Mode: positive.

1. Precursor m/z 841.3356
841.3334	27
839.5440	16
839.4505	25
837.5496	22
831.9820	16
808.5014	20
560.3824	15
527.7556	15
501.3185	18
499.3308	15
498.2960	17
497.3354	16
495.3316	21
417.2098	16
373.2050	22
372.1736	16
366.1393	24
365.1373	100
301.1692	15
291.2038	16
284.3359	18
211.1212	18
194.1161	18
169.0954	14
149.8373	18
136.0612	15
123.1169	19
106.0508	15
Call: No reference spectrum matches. No confident formula. By mass alone: 123.1169 C9H15+, 106.0508 C3H8NO3+. RT 355 s.

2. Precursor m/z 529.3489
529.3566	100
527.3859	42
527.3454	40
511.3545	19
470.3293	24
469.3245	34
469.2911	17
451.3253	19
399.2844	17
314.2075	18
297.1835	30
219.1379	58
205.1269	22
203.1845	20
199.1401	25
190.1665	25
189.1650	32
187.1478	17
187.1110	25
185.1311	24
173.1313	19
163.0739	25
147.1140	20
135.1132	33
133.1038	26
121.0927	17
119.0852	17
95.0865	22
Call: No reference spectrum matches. No confident formula. By mass alone: 119.0852 C9H11+, 95.0865 C7H11+. RT 391 s.

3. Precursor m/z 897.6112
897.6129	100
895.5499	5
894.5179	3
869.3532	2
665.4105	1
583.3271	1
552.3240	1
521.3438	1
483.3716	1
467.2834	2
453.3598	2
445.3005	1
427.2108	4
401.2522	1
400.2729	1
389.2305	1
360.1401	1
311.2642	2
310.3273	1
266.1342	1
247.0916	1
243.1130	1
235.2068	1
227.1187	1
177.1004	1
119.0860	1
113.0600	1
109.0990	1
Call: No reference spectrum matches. No confident formula. By mass alone: 119.0860 C9H11+, 113.0600 C6H9O2+. RT 399 s.

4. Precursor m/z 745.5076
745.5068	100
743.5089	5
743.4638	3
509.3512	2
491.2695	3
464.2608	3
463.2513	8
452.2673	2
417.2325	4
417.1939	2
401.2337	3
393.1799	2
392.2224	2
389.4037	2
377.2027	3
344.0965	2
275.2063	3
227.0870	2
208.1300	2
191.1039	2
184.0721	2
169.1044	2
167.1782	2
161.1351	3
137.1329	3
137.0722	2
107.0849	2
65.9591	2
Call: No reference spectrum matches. No confident formula. By mass alone: 137.1329 C10H17+, 107.0849 C8H11+. RT 428 s.

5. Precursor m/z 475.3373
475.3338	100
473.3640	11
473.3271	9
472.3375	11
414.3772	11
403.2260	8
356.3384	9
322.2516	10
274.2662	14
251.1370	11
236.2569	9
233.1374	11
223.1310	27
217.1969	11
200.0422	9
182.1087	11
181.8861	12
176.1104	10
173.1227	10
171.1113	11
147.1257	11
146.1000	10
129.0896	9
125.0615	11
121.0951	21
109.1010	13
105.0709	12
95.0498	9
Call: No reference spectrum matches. No confident formula. By mass alone: 109.1010 C8H13+, 95.0498 C6H7O+. RT 447 s.

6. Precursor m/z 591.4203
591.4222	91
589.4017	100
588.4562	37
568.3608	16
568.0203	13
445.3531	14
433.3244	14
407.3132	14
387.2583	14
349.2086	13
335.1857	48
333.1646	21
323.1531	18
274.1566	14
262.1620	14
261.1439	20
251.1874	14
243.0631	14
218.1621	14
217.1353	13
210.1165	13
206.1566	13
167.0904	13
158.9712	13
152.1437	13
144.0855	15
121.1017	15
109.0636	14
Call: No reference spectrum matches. No confident formula. By mass alone: 152.1437 C10H18N+, 121.1017 C9H13+. RT 447 s.

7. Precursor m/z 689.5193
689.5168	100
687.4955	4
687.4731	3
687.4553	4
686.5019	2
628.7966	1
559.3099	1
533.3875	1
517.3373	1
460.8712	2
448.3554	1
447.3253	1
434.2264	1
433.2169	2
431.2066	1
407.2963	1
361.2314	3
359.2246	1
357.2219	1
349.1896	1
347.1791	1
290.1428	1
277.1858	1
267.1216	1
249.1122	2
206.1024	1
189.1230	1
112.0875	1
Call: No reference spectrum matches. No confident formula. RT 478 s.

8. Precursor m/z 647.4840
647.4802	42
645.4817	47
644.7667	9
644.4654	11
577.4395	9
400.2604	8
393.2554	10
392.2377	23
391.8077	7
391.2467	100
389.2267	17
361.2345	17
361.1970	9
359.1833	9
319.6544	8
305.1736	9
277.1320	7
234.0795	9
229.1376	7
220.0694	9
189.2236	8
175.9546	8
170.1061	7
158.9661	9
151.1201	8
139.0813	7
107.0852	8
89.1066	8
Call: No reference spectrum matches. No confident formula. By mass alone: 107.0852 C8H11+, 89.1066 C4H13N2+. RT 508 s.

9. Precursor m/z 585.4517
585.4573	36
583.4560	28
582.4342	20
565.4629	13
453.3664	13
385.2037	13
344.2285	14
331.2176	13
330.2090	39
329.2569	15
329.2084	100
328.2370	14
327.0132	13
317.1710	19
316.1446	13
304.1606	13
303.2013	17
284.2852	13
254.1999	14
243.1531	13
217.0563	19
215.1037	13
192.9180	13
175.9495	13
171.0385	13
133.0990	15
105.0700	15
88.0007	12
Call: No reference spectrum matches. No confident formula. By mass alone: 105.0700 C8H9+. RT 511 s.

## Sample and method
Species named by the depositors: Homo sapiens
MS platform: maXis
Preparation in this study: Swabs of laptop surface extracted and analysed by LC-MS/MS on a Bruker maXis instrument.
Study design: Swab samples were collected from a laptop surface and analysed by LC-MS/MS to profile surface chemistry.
Run details: material: laptop surface swab; setting: laptop surface
Title: laptop v3
